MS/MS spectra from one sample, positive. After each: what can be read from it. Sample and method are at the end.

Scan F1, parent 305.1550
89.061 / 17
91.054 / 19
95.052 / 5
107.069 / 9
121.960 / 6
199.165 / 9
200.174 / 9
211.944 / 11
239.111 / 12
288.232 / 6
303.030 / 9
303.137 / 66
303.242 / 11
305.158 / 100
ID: By mass alone: 107.069 C4H11O3+, 91.054 C7H7+. Commonly read as 91.054 (benzyl or tropylium), though other structures fit. Eluted at 508 s.

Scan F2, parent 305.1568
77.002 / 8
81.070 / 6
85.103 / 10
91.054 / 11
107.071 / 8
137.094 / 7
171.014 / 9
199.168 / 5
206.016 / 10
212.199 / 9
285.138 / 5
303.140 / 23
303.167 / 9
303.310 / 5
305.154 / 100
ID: By mass alone: 91.054 C7H7+, 81.070 C6H9+. Commonly read as 91.054 (benzyl or tropylium), though other structures fit. Eluted at 514 s.

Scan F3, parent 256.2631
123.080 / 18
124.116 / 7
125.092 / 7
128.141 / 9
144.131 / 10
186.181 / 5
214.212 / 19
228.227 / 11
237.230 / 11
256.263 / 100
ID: Composition C16H34NO+; not identified further. This scan alone may not settle the call. Eluted at 514 s.

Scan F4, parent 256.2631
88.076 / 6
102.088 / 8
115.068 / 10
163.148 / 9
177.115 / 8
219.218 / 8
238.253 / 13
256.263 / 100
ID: Best ion formula, uncertain: C16H34NO+. Eluted at 516 s.

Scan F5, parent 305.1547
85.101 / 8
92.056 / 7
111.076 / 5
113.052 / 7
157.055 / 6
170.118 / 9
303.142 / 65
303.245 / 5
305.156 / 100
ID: By mass alone: 170.118 C9H16NO2+, 85.101 C6H13+. Eluted at 516 s.

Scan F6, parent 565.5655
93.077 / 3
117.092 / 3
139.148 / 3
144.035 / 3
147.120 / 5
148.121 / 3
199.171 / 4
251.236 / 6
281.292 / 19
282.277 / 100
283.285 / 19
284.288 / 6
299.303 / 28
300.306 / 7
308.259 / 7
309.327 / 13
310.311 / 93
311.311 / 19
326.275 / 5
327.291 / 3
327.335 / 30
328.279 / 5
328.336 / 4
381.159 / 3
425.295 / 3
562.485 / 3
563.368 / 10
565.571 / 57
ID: Candidate ion formulas, none certain: C36H73N2O2+ 0.39. Eluted at 517 s.

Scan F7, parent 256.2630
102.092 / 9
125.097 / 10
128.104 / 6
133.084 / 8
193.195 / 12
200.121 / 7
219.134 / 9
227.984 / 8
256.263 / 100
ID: Best ion formula, uncertain: C16H34NO+. Eluted at 518 s.

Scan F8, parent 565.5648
82.077 / 4
93.067 / 9
96.090 / 4
137.133 / 6 "C10H17+"
149.132 / 9 "C11H17+"
227.198 / 4
264.268 / 5 "C18H34N+"
281.294 / 25 "C18H37N2+"
282.278 / 100 "C18H36NO+"
283.278 / 18
284.286 / 7
299.300 / 40
300.309 / 5
309.324 / 17
310.309 / 91 "C20H40NO+"
311.311 / 15
312.316 / 7
327.335 / 29 "C20H43N2O+"
328.346 / 11
398.139 / 5
425.186 / 4
505.306 / 5
545.380 / 4
561.907 / 4
562.359 / 4
563.352 / 15
563.581 / 5
565.568 / 69 "C36H73N2O2+ (precursor)"
ID: [M+H]+ of C36H72N2O2; probably N-[2-(hexadecanoylamino)ethyl]octadecanamide, CCCCCCCCCCCCCCCCCC(=O)NCCNC(=O)CCCCCCCCCCCCCCC or a near isomer. Confidence 0.71. Eluted at 519 s.
Structure candidates for C36H72N2O2 [M+H]+, most likely first: N-[2-(hexadecanoylamino)ethyl]octadecanamide, CCCCCCCCCCCCCCCCCC(=O)NCCNC(=O)CCCCCCCCCCCCCCC 71%; not listed 29%

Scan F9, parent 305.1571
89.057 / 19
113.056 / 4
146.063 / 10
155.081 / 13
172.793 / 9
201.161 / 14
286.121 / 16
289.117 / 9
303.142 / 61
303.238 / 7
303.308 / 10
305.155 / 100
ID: Best ion formula, uncertain: C12H26NaO7+. Eluted at 519 s.

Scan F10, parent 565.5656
142.158 / 4 "C9H20N+"
147.112 / 5 "C6H15N2O2+"
193.090 / 4
221.135 / 4
281.294 / 25 "C18H37N2+"
282.278 / 100 "C18H36NO+"
283.227 / 5
283.276 / 20 "C17H35N2O+"
284.275 / 4
299.305 / 29 "C18H39N2O+"
300.314 / 6
301.301 / 4
306.152 / 5
309.324 / 27 "C20H41N2+"
310.309 / 93 "C20H40NO+"
311.306 / 21 "C19H39N2O+"
311.349 / 6
312.329 / 6
319.105 / 6
327.338 / 40 "C20H43N2O+"
328.338 / 10
409.186 / 8
409.212 / 4
410.192 / 5
551.510 / 5
562.347 / 5
563.369 / 12
565.566 / 80 "C36H73N2O2+ (precursor)"
ID: [M+H]+ of C36H72N2O2; probably N-[2-(hexadecanoylamino)ethyl]octadecanamide, CCCCCCCCCCCCCCCCCC(=O)NCCNC(=O)CCCCCCCCCCCCCCC or a near isomer. Confidence 0.71. Eluted at 520 s.
Structure candidates for C36H72N2O2 [M+H]+, most likely first: N-[2-(hexadecanoylamino)ethyl]octadecanamide, CCCCCCCCCCCCCCCCCC(=O)NCCNC(=O)CCCCCCCCCCCCCCC 71%; not listed 29%

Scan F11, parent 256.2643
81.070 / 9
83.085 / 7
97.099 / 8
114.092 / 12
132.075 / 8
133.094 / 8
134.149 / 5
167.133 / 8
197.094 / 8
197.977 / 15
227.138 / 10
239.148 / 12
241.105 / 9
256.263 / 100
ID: Best ion formula, uncertain: C16H34NO+. This scan alone may not settle the call. Eluted at 520 s.

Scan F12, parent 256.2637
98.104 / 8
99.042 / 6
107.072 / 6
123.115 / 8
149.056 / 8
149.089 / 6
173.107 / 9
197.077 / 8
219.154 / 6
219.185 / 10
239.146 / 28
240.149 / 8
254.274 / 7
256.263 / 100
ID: Composition C16H34NO+; not identified further. This scan alone may not settle the call. Eluted at 521 s.

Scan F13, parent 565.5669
95.057 / 3
110.101 / 3
111.112 / 3
133.085 / 6
177.168 / 3
191.007 / 4
244.760 / 3
281.291 / 25
282.279 / 100 "C18H36NO+"
283.158 / 3
283.285 / 17
283.332 / 3
284.300 / 4
299.304 / 26 "C18H39N2O+"
309.327 / 26 "C20H41N2+"
310.309 / 88 "C20H40NO+"
311.315 / 18
312.319 / 7
313.338 / 3
327.334 / 37
328.339 / 10
355.233 / 4
393.143 / 3
562.502 / 5
563.317 / 3
563.364 / 17
563.522 / 6
565.565 / 60 "C36H73N2O2+ (precursor)"
ID: Likely formula C36H72N2O2 ([M+H]+, ion C36H73N2O2+). This scan alone may not settle the call. Confidence 0.75. Eluted at 521 s.
Structure candidates for C36H72N2O2 [M+H]+, most likely first: N-[2-(hexadecanoylamino)ethyl]octadecanamide, CCCCCCCCCCCCCCCCCC(=O)NCCNC(=O)CCCCCCCCCCCCCCC 15%; N-[4-(hexadecanoylamino)butyl]hexadecanamide, CCCCCCCCCCCCCCCC(=O)NCCCCNC(=O)CCCCCCCCCCCCCCC 10%; not listed 75%

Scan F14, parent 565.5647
81.069 / 4
89.058 / 5
95.084 / 8
121.100 / 4 "C9H13+"
123.117 / 5 "C9H15+"
133.085 / 5
165.162 / 5
267.261 / 6
281.295 / 27 "C18H37N2+"
282.277 / 100
283.280 / 18
299.306 / 53 "C18H39N2O+"
299.358 / 4
309.327 / 31 "C20H41N2+"
310.309 / 98 "C20H40NO+"
311.306 / 15 "C19H39N2O+"
312.310 / 7
315.874 / 4
327.334 / 25
328.339 / 8
409.190 / 6
425.179 / 5
550.519 / 5
562.330 / 8
562.589 / 7
563.359 / 25
563.477 / 5
565.566 / 72 "C36H73N2O2+ (precursor)"
ID: Likely formula C36H72N2O2 ([M+H]+, ion C36H73N2O2+). This scan alone may not settle the call. Confidence 0.75. Eluted at 522 s.
Structure candidates for C36H72N2O2 [M+H]+, most likely first: N-[2-(hexadecanoylamino)ethyl]octadecanamide, CCCCCCCCCCCCCCCCCC(=O)NCCNC(=O)CCCCCCCCCCCCCCC 15%; N-[4-(hexadecanoylamino)butyl]hexadecanamide, CCCCCCCCCCCCCCCC(=O)NCCCCNC(=O)CCCCCCCCCCCCCCC 10%; not listed 75%

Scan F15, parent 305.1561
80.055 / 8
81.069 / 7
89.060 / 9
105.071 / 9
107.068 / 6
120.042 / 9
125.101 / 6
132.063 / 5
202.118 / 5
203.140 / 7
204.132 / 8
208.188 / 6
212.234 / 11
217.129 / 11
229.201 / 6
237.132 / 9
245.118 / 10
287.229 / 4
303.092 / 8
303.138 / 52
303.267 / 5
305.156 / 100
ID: By mass alone: 105.071 C8H9+, 89.060 C4H9O2+, 81.069 C6H9+. Commonly read as 89.060 (polyethylene glycol unit), though other structures fit. Eluted at 524 s.

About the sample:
MS platform: maXis
Run type: blank
Title: AMG 500 09202016
Accession: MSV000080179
